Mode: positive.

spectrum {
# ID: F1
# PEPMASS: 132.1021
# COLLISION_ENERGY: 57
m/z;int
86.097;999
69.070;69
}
Tentatively Isoleucine, CCC(C)C(N)C(=O)O or a related isomer (C6H13NO2, [M+H]+). Class: Carboxylic acids and derivatives. Confidence 0.53. Observed at 41 s.
Peak formulas, by exact mass: 69.070 = C5H9+ (loss of CH5NO2) | 86.097 = C5H12N+ (loss of CH2O2)
Ranked candidates for C6H13NO2 [M+H]+: 0.53 Isoleucine, CCC(C)C(N)C(=O)O | 0.09 Leucine, CC(C)CC(N)C(=O)O | 0.03 Norleucine, CCCCC(N)C(=O)O | 0.35 none of these

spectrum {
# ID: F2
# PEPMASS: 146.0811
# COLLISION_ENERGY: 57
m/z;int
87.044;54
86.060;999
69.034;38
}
Likely 4-acetamidobutanoate, CC(=O)NCCCC(=O)O (C6H11NO3, [M+H]+). This scan alone may not settle the call. Confidence 0.71. Observed at 43 s.
Peak formulas, by exact mass: 86.060 = C4H8NO+ (piece *CCNC(C)=O) | 87.044 = C4H7O2+ (piece *CCCC(=O)O)
Ranked candidates for C6H11NO3 [M+H]+: 0.71 4-acetamidobutanoate, CC(=O)NCCCC(=O)O | 0.29 none of these

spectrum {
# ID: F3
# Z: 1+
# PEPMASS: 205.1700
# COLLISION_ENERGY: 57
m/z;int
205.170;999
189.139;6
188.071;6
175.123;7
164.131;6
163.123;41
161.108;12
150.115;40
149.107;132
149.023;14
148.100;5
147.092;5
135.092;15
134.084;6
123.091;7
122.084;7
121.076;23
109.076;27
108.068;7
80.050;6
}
Likely formula C13H20N2 ([M+H]+, ion C13H21N2+). Confidence 0.85. Observed at 46 s.
Peak formulas, by exact mass: 80.050 = C5H6N+ | 109.076 = C6H9N2+ (loss of C7H12) | 121.076 = C7H9N2+ (loss of C6H12) | 123.091 = C7H11N2+ (loss of C6H10) | 135.092 = C8H11N2+ (loss of C5H10) | 149.107 = C9H13N2+ (loss of C4H8) | 150.115 = C9H14N2+• | 161.108 = C10H13N2+ (loss of C3H8) | 163.123 = C10H15N2+ (loss of C3H6) | 175.123 = C11H15N2+ (loss of C2H6) | 189.139 = C12H17N2+ (loss of CH4) | 205.170 = C13H21N2+ precursor

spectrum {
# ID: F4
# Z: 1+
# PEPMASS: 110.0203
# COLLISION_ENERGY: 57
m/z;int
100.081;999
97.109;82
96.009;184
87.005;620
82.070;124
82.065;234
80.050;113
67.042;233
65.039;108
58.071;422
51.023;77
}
Likely magnesium adduct ion: MgC2H4N3O+. This scan alone may not settle the call. Confidence 0.90. Observed at 46 s.

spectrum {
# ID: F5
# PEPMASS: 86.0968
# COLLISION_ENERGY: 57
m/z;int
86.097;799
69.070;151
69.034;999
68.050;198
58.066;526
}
The ion is C5H12N+. This scan alone may not settle the call. The spectrum may be mixed. Observed at 45 s.

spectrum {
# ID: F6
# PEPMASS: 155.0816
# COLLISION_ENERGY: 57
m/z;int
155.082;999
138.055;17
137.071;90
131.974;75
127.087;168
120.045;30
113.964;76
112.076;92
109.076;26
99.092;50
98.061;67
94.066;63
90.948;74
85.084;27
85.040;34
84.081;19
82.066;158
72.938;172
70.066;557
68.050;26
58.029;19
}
[M+H]+ of C7H10N2O2; probably Cyclo-prolylglycine, O=C1NCC(=O)N2CCCC12 or a near isomer. Confidence 0.79. Observed at 44 s.
Peak formulas, by exact mass: 68.050 = C4H6N+ (loss of C3H5NO2) | 70.066 = C4H8N+ (loss of C3H3NO2) | 82.066 = C5H8N+ (loss of C2H3NO2) | 85.040 = C3H5N2O+ (loss of C4H6O) | 94.066 = C6H8N+ (loss of CH3NO2) | 98.061 = C5H8NO+ (loss of C2H3NO) | 99.092 = C5H11N2+ (loss of C2O2) | 109.076 = C6H9N2+ (loss of CH2O2) | 112.076 = C6H10NO+ (loss of HNCO) | 120.045 = C7H6NO+ (loss of H2O + NH3) | 127.087 = C6H11N2O+ (loss of CO) | 137.071 = C7H9N2O+ (loss of H2O) | 155.082 = C7H11N2O2+ precursor
Ranked candidates for C7H10N2O2 [M+H]+: 0.79 Cyclo-prolylglycine, O=C1NCC(=O)N2CCCC12 | 0.21 none of these

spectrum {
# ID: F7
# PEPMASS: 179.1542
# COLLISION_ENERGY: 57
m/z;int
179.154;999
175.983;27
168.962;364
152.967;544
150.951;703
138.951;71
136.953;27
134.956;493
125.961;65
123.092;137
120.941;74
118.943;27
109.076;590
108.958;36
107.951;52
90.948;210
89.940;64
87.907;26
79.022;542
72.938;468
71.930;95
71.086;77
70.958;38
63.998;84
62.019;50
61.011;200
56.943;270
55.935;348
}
Best ion formula, uncertain: C11H19N2+. Some main peaks are unassigned, so the spectrum may be mixed. The spectrum may be mixed. Observed at 43 s.

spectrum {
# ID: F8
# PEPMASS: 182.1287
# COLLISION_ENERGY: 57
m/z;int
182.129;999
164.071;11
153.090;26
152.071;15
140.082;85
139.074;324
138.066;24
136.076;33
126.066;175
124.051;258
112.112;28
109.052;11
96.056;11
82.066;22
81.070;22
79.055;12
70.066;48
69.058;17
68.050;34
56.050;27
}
Likely formula C9H15N3O ([M+H]+, ion C9H16N3O+). Confidence 0.88. Observed at 41 s.
Peak formulas, by exact mass: 56.050 = C3H6N+ | 68.050 = C4H6N+ | 70.066 = C4H8N+ | 81.070 = C6H9+ | 82.066 = C5H8N+ | 112.112 = C7H14N+ (loss of C2H2N2O) | 124.051 = C5H6N3O+ (loss of C4H10) | 126.066 = C5H8N3O+ (loss of C4H8) | 136.076 = C8H10NO+ (loss of CH6N2) | 138.066 = C6H8N3O+ (loss of C3H8) | 139.074 = C6H9N3O+• | 140.082 = C6H10N3O+ (loss of C3H6) | 182.129 = C9H16N3O+ precursor

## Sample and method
Acquired on: Thermo Q Exactive HF hybrid Orbitrap
Run type: medium control
Treatment: Chlorpromazinehydrochloride
Medium: Brain Heart Infusion
Dose: 20 µM
Material: bacterial growth medium
Sample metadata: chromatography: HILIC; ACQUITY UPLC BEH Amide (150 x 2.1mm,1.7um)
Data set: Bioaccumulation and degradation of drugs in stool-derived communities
